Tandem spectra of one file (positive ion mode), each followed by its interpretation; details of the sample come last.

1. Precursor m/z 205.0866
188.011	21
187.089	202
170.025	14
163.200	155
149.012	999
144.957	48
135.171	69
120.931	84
Reads as inorganic or metal-containing ion. This scan alone may not settle the call. (p = 0.78). Eluted at 186 s.

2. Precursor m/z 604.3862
313.165	11
263.165	999	C16H23O3+ from *CCOC(=O)CCc1cc(C)c(O)c(C(C)(C)C)c1
219.139	114	C14H19O2+ from *C(=O)CCc1cc(C)c(O)c(C(C)(C)C)c1
207.103	858	C12H15O3+
177.128	920	C12H17O+ from *Cc1cc(C)c(O)c(C(C)(C)C)c1
163.076	152	C10H11O2+
121.065	70	C8H9O+
Likely Cc1cc(CCC(=O)OCCOCCOCCOC(=O)CCc2cc(C)c(O)c(C(C)(C)C)c2)cc(C(C)(C)C)c1O (C34H50O8, [M+NH4]+). Class: Benzene and substituted derivatives. (p = 0.83). Eluted at 186 s.
Structure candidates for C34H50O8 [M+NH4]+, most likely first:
- Cc1cc(CCC(=O)OCCOCCOCCOC(=O)CCc2cc(C)c(O)c(C(C)(C)C)c2)cc(C(C)(C)C)c1O 0.83
- other 0.17

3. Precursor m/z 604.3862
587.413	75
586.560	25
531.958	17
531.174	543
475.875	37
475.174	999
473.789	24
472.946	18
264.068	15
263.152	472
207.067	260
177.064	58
The ion is C34H54NO8+. This scan alone may not settle the call. Much of the strong signal is not assigned to this ion. Eluted at 187 s.

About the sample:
Species: Homo sapiens
Mass spectrometer: LTQ Orbitrap Velos
Study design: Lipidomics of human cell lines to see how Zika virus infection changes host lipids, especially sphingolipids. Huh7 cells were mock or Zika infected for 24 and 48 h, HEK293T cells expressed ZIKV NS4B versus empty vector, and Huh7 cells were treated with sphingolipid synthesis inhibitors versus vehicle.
Genotype: empty vector control
Method: positive ion mode lipidomics, LC-MS/MS
Strain: HEK293T cell line
Material: cultured cells (lipid extract)
Dataset: A global lipid map defines a network essential for Zika virus replication
MassIVE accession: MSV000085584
